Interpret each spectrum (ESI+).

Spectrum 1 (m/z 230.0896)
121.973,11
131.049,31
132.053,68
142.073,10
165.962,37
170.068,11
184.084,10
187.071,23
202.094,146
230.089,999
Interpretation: Composition C14H13O3+; not identified further. What was isolated is the M+1 isotope of that ion. RT = 1242 s

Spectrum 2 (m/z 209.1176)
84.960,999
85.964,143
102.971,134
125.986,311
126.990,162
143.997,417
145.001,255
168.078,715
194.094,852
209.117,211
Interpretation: Ion C12H17O3+, likely [M+H]+ of C12H16O3; structure open. Some main peaks are unassigned, so the spectrum may be mixed. RT = 1264 s

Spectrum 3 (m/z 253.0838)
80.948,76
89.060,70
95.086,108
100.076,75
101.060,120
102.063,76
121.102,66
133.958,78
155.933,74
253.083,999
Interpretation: Composition C14H14NaO3+; not identified further. Another ion of the same compound would help confirm this. RT = 1265 s

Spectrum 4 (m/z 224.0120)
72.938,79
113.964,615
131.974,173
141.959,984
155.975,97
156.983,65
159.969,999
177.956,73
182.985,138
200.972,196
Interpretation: Reads as inorganic or metal-containing ion. RT = 1278 s

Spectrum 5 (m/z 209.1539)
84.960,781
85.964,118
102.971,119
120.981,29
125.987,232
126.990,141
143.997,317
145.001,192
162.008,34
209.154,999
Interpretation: Ion formula probably C13H21O2+. This spectrum alone may not be enough to confirm it. Some main peaks are unassigned, so the spectrum may be mixed. RT = 1286 s

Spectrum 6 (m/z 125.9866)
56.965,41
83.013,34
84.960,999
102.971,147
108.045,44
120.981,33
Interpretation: Reads as calcium adduct ion (CaC3H4NO2+). RT = 1326 s

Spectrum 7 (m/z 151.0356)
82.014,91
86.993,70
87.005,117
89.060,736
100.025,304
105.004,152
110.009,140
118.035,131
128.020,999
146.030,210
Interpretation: Reads as magnesium adduct ion (MgC5H7N2O2+). RT = 1340 s

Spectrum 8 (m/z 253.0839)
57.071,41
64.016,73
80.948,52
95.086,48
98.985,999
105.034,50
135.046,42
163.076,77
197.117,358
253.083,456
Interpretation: Tentatively Kawain, COC1=CC(=O)OC(C=Cc2ccccc2)C1 (C14H14O3, [M+Na]+). Another ion of the same compound would help confirm this. RT = 1348 s.
Peak assignments: 253.083 C14H14NaO3+ (precursor); 163.076 C10H11O2+ (C4H3NaO lost); 105.034 C7H5O+; 95.086 C7H11+; 57.071 C4H9+

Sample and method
Sample origin: Piper auritum
Mass spectrometer: Q Exactive
Material: leaf
Data set: Chemotyping of leaf and stem of 5 species of the genus Piper
Repository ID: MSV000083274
